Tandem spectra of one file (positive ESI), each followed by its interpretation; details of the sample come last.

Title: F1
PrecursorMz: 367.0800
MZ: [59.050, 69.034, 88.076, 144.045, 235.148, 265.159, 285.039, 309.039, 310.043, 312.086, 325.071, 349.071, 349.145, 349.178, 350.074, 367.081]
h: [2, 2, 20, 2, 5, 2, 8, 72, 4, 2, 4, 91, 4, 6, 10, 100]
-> C20H15O7+; most likely C20H14O7 as [M+H]+. No structure assigned. RT 39.3 min.
Candidates for C20H14O7 [M+H]+, with the chance of each: CC12CC=CC(O1)c1c(cc3c(c1O)C(=O)c1c(O)cc(O)cc1C3=O)O2 (20%) | not listed (80%)
Peaks: 285.039 C15H9O6+ (C5H6O lost) | 309.039 C17H9O6+ (C3H6O lost) | 325.071 C18H13O6+ (C2H2O lost) | 349.071 C20H13O6+ (H2O lost) | 367.081 C20H15O7+ (precursor)

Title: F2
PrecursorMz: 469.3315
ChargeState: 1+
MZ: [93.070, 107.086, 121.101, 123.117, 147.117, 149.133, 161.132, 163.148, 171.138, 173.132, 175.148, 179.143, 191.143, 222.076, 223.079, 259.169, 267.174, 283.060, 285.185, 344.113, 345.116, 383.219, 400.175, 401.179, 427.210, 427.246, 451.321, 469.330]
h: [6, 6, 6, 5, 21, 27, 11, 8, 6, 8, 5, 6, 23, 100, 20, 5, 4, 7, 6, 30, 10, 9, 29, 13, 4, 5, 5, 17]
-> C28H46NaO4+; most likely C28H46O4 as [M+Na]+. No structure assigned. Some main peaks are unassigned, so the spectrum may be mixed. RT 39.8 min.

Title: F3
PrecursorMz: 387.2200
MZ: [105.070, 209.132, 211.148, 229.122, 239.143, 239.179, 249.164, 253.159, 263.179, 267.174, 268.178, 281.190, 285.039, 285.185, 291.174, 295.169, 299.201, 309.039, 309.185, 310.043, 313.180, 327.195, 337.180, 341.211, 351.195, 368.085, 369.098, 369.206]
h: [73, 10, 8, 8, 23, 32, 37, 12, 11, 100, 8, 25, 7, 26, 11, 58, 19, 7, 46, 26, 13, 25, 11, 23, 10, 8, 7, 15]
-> Fragments with one fitting formula: 105.070 C8H9+. Candidate ion formulas, none certain: C22H32N2O2P+ (score 0.14, explains 72%). RT 39.1 min.

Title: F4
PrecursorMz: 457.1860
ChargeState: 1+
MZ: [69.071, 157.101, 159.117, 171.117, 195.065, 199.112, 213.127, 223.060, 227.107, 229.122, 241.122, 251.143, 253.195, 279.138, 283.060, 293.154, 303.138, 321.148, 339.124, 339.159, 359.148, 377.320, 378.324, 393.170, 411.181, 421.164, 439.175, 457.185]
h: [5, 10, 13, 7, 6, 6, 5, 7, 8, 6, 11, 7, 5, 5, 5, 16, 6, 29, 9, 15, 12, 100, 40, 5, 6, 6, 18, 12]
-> The ion is C25H29O8+. Some main peaks are unassigned, so the spectrum may be mixed. RT 39.8 min.

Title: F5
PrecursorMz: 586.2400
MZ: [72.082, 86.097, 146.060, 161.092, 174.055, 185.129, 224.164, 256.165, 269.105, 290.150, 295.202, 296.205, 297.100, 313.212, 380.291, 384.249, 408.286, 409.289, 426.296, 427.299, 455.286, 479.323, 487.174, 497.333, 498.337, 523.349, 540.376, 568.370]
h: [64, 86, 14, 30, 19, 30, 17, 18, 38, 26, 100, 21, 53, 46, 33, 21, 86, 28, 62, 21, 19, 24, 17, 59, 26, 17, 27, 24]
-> Fragments with one fitting formula: 161.092 C6H13N2O3+, 86.097 C5H12N+, 72.082 C4H10N+. RT 39.6 min.

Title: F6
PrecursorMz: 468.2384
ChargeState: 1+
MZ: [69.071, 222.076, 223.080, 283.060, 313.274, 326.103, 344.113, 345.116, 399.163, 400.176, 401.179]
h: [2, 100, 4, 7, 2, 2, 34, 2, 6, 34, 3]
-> Tentative composition C27H34NO6+. RT 39.5 min.
Peaks: 222.076 C11H12NO4+ | 283.060 C16H11O5+ | 344.113 C18H18NO6+ | 400.176 C22H26NO6+ (C5H8 lost)

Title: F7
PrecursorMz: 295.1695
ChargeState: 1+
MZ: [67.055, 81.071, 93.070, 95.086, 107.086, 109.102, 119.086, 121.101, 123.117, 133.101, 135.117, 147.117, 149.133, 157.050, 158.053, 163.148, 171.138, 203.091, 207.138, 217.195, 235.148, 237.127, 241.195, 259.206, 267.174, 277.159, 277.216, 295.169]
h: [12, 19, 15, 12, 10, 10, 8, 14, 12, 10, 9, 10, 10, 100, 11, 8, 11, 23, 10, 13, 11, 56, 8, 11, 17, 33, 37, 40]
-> The ion is C20H23O2+. RT 39.6 min.
Peaks: 67.055 C5H7+ | 81.071 C6H9+ | 93.070 C7H9+ | 95.086 C7H11+ | 107.086 C8H11+ | 109.102 C8H13+ | 119.086 C9H11+ | 121.101 C9H13+ | 123.117 C9H15+ | 133.101 C10H13+ | 135.117 C10H15+ | 147.117 C11H15+ | 149.133 C11H17+ | 163.148 C12H19+ | 207.138 C13H19O2+ (C7H4 lost) | 235.148 C18H19+ (C2H4O2 lost) | 237.127 C17H17O+ (C3H6O lost) | 267.174 C19H23O+ (CO lost) | 277.159 C20H21O+ (H2O lost) | 295.169 C20H23O2+ (precursor)

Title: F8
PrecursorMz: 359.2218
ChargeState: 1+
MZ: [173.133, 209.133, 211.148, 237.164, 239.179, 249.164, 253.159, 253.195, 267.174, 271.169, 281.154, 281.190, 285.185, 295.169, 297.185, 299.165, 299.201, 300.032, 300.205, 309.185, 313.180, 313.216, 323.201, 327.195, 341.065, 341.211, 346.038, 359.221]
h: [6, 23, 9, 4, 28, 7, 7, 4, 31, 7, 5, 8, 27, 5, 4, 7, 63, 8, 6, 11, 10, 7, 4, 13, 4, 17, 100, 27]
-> The ion is C22H31O4+. RT 39.5 min.
Peaks: 173.133 C13H17+ | 209.133 C16H17+ | 211.148 C16H19+ | 239.179 C18H23+ | 249.164 C19H21+ | 253.159 C18H21O+ | 267.174 C19H23O+ (C3H8O3 lost) | 271.169 C18H23O2+ (C4H8O2 lost) | 281.154 C19H21O2+ (C3H10O2 lost) | 281.190 C20H25O+ (C2H6O3 lost) | 285.185 C19H25O2+ (C3H6O2 lost) | 295.169 C20H23O2+ (C2H8O2 lost) | 299.165 C19H23O3+ (C3H8O lost) | 299.201 C20H27O2+ (C2H4O2 lost) | 309.185 C21H25O2+ (CH6O2 lost) | 313.180 C20H25O3+ (C2H6O lost) | 313.216 C21H29O2+ (CH2O2 lost) | 323.201 C22H27O2+ (2 H2O lost) | 327.195 C21H27O3+ (CH4O lost) | 341.211 C22H29O3+ (H2O lost) | 359.221 C22H31O4+ (precursor)

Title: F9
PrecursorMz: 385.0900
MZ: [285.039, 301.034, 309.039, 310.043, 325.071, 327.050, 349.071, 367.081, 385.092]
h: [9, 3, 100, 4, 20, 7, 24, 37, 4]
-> Tentative composition C18H18NaO8+. RT 39.2 min.

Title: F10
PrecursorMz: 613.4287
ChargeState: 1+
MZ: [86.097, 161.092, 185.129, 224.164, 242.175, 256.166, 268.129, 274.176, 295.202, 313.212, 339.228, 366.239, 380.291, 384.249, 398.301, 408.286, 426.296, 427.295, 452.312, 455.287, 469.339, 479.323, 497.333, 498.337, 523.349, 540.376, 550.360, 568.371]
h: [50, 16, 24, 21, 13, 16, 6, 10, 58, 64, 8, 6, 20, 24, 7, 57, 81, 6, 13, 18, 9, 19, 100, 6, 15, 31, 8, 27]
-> Tentatively Isariin B, CCCCCCC1CC(=O)NCC(=O)NC(C(C)C)C(=O)NC(CC(C)C)C(=O)NC(C)C(=O)NC(C(C)C)C(=O)O1 or a related isomer (C30H53N5O7, [M+NH4]+). Likely class: Peptidomimetics. RT 39.0 min.
Peaks: 86.097 C5H12N+ | 161.092 C6H13N2O3+ | 185.129 C9H17N2O2+ | 224.164 C13H22NO2+ | 256.166 C12H22N3O3+ | 268.129 C12H18N3O4+ | 274.176 C12H24N3O4+ | 295.202 C16H27N2O3+ | 339.228 C18H31N2O4+ | 455.287 C22H39N4O6+ | 469.339 C24H45N4O5+ | 479.323 C25H43N4O5+ | 497.333 C25H45N4O6+ | 523.349 C27H47N4O6+ (C3H10N2O lost) | 540.376 C27H50N5O6+ (C3H7NO lost) | 550.360 C28H48N5O6+ (C2H9NO lost) | 568.371 C28H50N5O7+ (C2H7N lost)

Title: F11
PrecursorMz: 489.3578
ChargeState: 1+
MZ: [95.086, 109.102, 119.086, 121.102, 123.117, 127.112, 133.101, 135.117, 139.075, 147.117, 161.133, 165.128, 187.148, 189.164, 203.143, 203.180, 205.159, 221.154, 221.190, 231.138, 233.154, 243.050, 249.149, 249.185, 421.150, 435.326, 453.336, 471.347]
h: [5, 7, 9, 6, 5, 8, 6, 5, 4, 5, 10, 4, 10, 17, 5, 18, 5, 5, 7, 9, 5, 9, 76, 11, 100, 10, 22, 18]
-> The ion is C30H49O5+. RT 39.1 min.
Peaks: 95.086 C7H11+ | 109.102 C8H13+ | 119.086 C9H11+ | 121.102 C9H13+ | 123.117 C9H15+ | 127.112 C8H15O+ | 133.101 C10H13+ | 135.117 C10H15+ | 147.117 C11H15+ | 161.133 C12H17+ | 187.148 C14H19+ | 189.164 C14H21+ | 203.143 C14H19O+ | 203.180 C15H23+ | 205.159 C14H21O+ | 221.154 C14H21O2+ | 221.190 C15H25O+ | 231.138 C15H19O2+ | 233.154 C15H21O2+ | 249.149 C15H21O3+ | 249.185 C16H25O2+ | 435.326 C30H43O2+ (3 H2O lost) | 453.336 C30H45O3+ (2 H2O lost) | 471.347 C30H47O4+ (H2O lost)

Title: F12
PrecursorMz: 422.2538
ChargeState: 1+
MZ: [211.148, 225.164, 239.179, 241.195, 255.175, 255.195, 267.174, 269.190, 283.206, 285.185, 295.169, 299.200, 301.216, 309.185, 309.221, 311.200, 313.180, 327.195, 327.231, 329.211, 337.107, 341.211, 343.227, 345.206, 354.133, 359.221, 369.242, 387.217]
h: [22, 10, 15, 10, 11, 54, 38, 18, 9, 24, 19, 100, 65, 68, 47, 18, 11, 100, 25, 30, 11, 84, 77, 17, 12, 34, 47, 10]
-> C23H36NO6+; most likely C23H32O6 as [M+NH4]+. No structure assigned. RT 39.6 min.
Peaks: 211.148 C16H19+ | 225.164 C17H21+ | 239.179 C18H23+ | 241.195 C18H25+ | 255.175 C18H23O+ | 255.195 C15H27O3+ | 269.190 C19H25O+ | 283.206 C20H27O+ | 285.185 C19H25O2+ | 295.169 C20H23O2+ | 299.200 C20H27O2+ | 301.216 C20H29O2+ | 309.185 C21H25O2+ | 309.221 C22H29O+ | 311.200 C21H27O2+ | 313.180 C20H25O3+ | 327.195 C21H27O3+ (C2H9NO3 lost) | 329.211 C21H29O3+ (C2H7NO3 lost) | 341.211 C22H29O3+ (CH7NO3 lost) | 343.227 C22H31O3+ (CH5NO3 lost) | 345.206 C21H29O4+ (C2H7NO2 lost) | 359.221 C22H31O4+ (CH5NO2 lost) | 387.217 C23H31O5+ (H2O + NH3 lost)

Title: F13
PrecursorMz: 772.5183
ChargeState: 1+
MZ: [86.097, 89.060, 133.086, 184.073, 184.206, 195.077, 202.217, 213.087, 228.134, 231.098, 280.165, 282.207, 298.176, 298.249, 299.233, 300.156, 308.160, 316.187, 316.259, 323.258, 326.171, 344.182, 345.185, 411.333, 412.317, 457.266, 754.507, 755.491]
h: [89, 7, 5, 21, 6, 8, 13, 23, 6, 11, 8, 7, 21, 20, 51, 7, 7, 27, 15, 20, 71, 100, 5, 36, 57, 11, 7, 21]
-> Fragments with one fitting formula: 89.060 C4H9O2+, 86.097 C5H12N+. RT 39.1 min.

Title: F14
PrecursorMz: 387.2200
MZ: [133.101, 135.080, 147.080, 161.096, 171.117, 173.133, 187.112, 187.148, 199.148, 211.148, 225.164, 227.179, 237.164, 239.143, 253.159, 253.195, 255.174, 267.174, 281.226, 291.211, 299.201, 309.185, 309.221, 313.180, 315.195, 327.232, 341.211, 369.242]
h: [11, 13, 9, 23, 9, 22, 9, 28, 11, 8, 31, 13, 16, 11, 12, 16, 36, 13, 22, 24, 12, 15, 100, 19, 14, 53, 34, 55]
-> Fragments with one fitting formula: 173.133 C13H17+, 171.117 C13H15+, 133.101 C10H13+. RT 39.9 min.

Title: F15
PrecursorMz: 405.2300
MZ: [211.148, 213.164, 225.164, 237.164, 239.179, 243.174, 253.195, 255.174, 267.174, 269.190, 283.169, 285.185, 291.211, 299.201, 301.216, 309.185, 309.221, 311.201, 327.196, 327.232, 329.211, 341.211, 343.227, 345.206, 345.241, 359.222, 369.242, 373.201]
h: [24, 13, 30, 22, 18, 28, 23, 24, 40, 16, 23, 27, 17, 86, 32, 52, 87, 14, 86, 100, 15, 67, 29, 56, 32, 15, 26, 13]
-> Candidate ion formulas, none certain: C24H29N4O2+ (score 0.11, explains 86%). RT 39.6 min.

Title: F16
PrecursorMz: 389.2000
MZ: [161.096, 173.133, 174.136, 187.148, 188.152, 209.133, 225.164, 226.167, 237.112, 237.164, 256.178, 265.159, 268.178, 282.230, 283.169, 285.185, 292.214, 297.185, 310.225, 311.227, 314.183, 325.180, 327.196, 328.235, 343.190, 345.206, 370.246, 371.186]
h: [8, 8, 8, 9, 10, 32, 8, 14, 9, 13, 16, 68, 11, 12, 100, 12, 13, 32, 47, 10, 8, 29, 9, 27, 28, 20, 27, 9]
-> Fragments with one fitting formula: 173.133 C13H17+. RT 39.5 min.

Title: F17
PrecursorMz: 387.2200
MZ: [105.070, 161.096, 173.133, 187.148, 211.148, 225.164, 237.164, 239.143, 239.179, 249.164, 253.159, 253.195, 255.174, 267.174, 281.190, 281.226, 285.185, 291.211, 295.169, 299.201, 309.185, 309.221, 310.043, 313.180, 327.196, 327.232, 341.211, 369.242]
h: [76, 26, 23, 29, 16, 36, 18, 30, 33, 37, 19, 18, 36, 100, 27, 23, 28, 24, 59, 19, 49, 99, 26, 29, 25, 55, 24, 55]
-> Fragments with one fitting formula: 173.133 C13H17+, 105.070 C8H9+. Candidate ion formulas, none certain: C22H32N2O2P+ (score 0.09, explains 78%). RT 39.4 min.

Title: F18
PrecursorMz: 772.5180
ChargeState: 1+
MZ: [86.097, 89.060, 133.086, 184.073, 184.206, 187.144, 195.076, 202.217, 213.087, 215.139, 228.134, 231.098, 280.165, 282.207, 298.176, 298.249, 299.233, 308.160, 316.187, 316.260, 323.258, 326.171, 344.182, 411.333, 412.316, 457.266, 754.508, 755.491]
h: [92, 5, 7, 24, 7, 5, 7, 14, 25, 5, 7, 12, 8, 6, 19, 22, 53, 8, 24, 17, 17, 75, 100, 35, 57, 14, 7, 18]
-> Neutral losses: NH3 to 755.491. Fragments with one fitting formula: 89.060 C4H9O2+, 86.097 C5H12N+. RT 39.6 min.

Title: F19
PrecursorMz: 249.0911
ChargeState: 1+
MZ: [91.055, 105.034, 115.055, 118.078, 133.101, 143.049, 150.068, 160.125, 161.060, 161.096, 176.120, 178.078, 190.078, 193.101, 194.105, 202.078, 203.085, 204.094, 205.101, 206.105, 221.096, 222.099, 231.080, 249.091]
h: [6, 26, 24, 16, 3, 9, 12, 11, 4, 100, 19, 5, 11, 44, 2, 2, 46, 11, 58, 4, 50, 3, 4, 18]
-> The ion is C17H13O2+. RT 40.1 min.
Peaks: 91.055 C7H7+ | 105.034 C7H5O+ | 115.055 C9H7+ | 143.049 C10H7O+ | 190.078 C15H10+• | 193.101 C15H13+ (C2O2 lost) | 203.085 C16H11+ (CH2O2 lost) | 204.094 C16H12+• | 205.101 C16H13+ (CO2 lost) | 221.096 C16H13O+ (CO lost) | 231.080 C17H11O+ (H2O lost) | 249.091 C17H13O2+ (precursor)

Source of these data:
Sample origin: Aspergillus nidulans
Instrument: Q Exactive
Preparation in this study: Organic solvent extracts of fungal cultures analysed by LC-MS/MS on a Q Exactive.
Strain: FGSC A4
Extract: organic solvent extract
Genotype: wild type
Project: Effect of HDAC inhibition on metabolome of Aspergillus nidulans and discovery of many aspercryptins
